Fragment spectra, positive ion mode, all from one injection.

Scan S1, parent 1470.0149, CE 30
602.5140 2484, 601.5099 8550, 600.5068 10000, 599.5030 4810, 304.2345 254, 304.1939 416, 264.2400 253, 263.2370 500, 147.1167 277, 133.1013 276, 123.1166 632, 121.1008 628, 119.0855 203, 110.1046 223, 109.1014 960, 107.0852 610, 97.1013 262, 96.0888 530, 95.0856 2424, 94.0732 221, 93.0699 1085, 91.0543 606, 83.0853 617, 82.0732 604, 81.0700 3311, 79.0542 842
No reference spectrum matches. No formula scored well. Low-mass fragments fit 123.1166 C9H15+, 121.1008 C9H13+, 109.1014 C8H13+, 95.0856 C7H11+, 93.0699 C7H9+, 83.0853 C6H11+, 81.0700 C6H9+, 79.0542 C6H7+. Observed at 534 s.

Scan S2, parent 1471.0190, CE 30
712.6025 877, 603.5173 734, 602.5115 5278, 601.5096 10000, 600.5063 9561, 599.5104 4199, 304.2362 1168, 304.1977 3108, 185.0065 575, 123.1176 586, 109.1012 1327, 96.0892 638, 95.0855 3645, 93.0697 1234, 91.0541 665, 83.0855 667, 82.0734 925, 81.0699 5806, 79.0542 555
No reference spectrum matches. No formula scored well. Low-mass fragments fit 123.1176 C9H15+, 109.1012 C8H13+, 95.0855 C7H11+, 93.0697 C7H9+, 91.0541 C7H7+, 83.0855 C6H11+, 81.0699 C6H9+, 79.0542 C6H7+. Observed at 534 s.

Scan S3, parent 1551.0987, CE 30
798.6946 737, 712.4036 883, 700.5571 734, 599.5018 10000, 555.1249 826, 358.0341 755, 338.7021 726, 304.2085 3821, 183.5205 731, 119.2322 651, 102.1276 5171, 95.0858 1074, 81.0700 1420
Tentative composition C87H158NO17P2+. A better scan would help confirm this. Observed at 534 s.

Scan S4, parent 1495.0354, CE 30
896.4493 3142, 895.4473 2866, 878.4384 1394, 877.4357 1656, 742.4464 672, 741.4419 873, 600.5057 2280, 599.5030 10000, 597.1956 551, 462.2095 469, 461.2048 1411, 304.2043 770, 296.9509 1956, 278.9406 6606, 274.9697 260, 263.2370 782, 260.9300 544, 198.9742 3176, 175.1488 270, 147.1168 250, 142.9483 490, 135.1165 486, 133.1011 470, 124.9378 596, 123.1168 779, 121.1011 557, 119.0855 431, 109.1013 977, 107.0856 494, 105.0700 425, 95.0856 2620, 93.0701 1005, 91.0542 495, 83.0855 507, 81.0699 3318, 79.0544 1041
Tentative composition C83H148NO17P2+. The selected precursor is its M+2 isotope peak. The spectrum may be mixed. Observed at 535 s.

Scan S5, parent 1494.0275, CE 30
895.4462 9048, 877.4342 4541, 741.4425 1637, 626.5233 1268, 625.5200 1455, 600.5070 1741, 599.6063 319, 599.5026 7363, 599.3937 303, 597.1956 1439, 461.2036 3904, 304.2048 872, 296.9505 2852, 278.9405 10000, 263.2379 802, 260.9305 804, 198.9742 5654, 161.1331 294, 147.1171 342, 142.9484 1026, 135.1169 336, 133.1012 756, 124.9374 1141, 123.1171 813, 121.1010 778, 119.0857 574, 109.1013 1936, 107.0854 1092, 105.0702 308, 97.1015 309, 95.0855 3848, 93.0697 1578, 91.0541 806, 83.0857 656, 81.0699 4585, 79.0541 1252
Tentative composition C83H148NO17P2+. Class: Glycerophospholipids. The selected precursor is its M+1 isotope peak. The spectrum may be mixed. Observed at 538 s.

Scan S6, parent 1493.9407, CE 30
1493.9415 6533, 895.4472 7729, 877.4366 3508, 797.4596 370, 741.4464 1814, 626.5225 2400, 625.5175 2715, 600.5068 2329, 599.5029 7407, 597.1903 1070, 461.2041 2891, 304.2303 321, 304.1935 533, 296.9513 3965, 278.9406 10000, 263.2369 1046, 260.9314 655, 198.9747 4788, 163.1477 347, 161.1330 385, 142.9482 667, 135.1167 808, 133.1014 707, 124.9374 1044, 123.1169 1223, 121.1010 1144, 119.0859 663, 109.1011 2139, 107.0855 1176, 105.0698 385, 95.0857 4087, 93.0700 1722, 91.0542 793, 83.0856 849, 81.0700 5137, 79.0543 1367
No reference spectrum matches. No formula scored well. Low-mass fragments fit 123.1169 C9H15+, 121.1010 C9H13+, 109.1011 C8H13+, 107.0855 C8H11+, 95.0857 C7H11+, 93.0700 C7H9+, 81.0700 C6H9+, 79.0543 C6H7+. The spectrum may be mixed. Observed at 538 s.

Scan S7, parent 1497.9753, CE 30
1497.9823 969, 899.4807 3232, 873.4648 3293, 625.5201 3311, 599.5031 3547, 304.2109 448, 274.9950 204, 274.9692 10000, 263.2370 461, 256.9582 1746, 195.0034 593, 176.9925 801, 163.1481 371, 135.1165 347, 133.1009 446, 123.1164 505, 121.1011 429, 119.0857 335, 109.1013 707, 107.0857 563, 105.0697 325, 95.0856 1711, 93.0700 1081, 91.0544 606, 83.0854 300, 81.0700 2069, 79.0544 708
Likely formula C83H144O17P2 ([M+Na]+, ion C83H144NaO17P2+). Class: Glycerophospholipids. Observed at 539 s.

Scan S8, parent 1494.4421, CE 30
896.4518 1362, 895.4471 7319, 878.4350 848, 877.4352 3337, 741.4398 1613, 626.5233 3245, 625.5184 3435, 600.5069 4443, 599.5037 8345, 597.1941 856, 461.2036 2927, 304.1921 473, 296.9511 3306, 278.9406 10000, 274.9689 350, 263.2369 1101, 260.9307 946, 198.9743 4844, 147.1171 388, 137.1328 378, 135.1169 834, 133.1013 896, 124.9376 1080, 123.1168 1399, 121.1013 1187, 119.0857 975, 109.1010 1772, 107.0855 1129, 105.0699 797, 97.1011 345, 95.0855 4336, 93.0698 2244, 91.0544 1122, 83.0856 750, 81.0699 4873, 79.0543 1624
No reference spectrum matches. No formula scored well. Low-mass fragments fit 123.1168 C9H15+, 121.1013 C9H13+, 109.1010 C8H13+, 107.0855 C8H11+, 95.0855 C7H11+, 93.0698 C7H9+, 81.0699 C6H9+, 79.0543 C6H7+. The spectrum may be mixed. Observed at 539 s.

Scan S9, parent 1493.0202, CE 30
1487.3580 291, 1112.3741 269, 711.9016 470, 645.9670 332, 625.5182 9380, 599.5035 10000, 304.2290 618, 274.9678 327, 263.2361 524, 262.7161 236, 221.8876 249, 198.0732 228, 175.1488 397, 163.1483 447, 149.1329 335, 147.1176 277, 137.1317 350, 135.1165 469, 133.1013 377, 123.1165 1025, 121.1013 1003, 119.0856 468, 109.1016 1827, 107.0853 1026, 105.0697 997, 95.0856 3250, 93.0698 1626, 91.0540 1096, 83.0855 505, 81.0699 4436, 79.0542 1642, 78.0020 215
Main product ions: 109.1016 C8H13+, 95.0856 C7H11+, 81.0699 C6H9+, 79.0542 C6H7+. Tentative composition C83H148NO17P2+. Some main peaks are unassigned, so the spectrum may be mixed. Observed at 539 s.

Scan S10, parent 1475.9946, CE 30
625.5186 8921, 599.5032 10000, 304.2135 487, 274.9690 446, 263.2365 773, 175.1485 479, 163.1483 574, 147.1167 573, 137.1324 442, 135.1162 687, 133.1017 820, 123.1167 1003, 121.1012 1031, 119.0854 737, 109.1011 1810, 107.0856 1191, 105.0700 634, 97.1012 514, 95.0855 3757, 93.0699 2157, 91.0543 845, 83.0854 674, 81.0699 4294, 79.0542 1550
Main product ions: 95.0855 C7H11+, 93.0699 C7H9+, 81.0699 C6H9+. Tentative composition C83H145O17P2+. Some main peaks are unassigned, so the spectrum may be mixed. Observed at 541 s.

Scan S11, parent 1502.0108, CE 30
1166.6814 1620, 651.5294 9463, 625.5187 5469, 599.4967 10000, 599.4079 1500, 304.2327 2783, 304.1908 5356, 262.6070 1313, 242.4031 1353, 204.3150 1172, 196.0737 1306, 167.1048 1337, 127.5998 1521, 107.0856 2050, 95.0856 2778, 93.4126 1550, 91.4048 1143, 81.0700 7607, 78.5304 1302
Peaks explained: 107.0856 C8H11+, 95.0856 C7H11+, 81.0700 C6H9+. Tentative composition C85H147O17P2+. Some main peaks are unassigned, so the spectrum may be mixed. Observed at 546 s.

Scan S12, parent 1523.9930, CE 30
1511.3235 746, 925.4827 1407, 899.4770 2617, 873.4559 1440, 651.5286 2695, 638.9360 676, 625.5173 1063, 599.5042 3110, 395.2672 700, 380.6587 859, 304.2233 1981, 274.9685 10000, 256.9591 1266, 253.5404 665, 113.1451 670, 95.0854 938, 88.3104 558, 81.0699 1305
Assigned ions: 274.9685 C3H10NaO9P2+, 256.9591 C3H8NaO8P2+, 95.0854 C7H11+, 81.0699 C6H9+. Tentatively the lipid CL 76:10 (C85H146O17P2, [M+Na]+). Observed at 546 s.

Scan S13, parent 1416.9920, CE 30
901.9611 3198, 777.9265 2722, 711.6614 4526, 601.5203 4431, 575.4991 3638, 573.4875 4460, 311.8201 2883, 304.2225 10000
Tentative composition C77H144NO17P2+. Some main peaks are unassigned, so the spectrum may be mixed. Observed at 547 s.

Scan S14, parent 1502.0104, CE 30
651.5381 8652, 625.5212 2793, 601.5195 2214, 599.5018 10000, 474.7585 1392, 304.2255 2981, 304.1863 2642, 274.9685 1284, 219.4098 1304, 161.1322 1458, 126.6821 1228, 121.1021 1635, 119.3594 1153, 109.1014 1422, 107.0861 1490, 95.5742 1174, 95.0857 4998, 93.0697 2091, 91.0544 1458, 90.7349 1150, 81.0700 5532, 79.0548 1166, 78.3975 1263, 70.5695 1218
Assigned ions: 95.0857 C7H11+, 93.0697 C7H9+, 81.0700 C6H9+. Tentative composition C85H147O17P2+. Some main peaks are unassigned, so the spectrum may be mixed. Observed at 548 s.

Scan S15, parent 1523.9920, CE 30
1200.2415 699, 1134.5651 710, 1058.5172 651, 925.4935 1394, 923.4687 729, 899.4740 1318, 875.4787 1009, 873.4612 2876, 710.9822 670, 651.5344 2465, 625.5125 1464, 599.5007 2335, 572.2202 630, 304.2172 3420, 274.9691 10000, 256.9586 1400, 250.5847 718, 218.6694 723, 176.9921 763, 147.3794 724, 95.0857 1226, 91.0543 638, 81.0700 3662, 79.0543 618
Tentatively the lipid CL 76:10 (C85H146O17P2, [M+Na]+). This ion alone may not settle the call. Observed at 549 s.

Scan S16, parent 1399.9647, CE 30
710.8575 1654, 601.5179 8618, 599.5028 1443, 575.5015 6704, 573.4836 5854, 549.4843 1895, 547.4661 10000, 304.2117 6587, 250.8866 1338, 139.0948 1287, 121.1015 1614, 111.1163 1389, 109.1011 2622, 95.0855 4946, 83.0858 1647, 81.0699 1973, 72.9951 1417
Tentative composition C77H141O17P2+. Some main peaks are unassigned, so the spectrum may be mixed. Observed at 550 s.

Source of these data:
Source: Homo sapiens
Instrument: Thermo Q Exactive HF hybrid Orbitrap
Treatment: fatty acid supplementation
Material: iPSC-derived cardiomyocytes
Method: reversed phase C18, positive mode
Mass range: highmz
Time: 12 days
Genotype: HADHA mutant
Dataset: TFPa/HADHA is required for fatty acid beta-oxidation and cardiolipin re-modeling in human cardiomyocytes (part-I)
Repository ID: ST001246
